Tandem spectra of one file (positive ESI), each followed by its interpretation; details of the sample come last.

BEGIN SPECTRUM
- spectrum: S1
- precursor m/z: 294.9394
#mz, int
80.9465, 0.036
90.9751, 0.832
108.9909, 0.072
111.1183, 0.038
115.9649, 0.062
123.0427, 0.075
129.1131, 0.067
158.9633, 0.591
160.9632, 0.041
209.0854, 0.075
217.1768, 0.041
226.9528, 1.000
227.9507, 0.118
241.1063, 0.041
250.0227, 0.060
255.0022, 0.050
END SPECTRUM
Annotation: Probably not a sample metabolite as such: salt cluster ion, C4O4F6Na3+. Retention 14.4 min.

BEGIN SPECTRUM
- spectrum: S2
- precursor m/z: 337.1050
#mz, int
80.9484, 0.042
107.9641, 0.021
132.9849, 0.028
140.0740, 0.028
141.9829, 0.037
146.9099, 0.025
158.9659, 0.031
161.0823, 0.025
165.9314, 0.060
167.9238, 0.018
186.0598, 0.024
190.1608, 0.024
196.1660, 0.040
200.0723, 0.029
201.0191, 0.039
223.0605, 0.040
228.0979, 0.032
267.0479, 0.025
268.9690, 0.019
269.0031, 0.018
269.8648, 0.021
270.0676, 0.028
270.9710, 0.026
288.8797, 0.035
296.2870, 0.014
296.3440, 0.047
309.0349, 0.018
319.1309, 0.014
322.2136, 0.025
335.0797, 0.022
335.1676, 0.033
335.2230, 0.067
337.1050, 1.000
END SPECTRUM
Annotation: Ion formula probably C18H18NaO5+. Retention 14.4 min.

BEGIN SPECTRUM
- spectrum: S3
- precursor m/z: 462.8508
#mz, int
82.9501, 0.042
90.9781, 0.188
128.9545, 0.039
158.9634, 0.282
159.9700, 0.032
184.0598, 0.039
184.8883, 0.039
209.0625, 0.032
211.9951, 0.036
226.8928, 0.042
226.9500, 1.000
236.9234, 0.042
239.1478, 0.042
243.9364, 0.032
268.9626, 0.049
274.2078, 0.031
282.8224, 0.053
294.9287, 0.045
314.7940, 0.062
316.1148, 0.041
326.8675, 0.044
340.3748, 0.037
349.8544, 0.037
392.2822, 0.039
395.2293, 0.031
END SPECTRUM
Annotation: Likely inorganic or metal-containing ion. Retention 14.4 min.

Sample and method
Organism or sample type: Citrus sinensis
Acquired on: maXis 4G
Preparation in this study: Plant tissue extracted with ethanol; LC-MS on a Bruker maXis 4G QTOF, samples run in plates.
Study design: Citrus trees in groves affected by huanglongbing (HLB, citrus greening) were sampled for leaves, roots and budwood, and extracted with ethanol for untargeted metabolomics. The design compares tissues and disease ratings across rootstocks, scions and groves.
Sample metadata: genotype: rootstock: Swingle; hlb disease rating: 1; health: Survivor; material: Budwood; strain: Hamlin
Study: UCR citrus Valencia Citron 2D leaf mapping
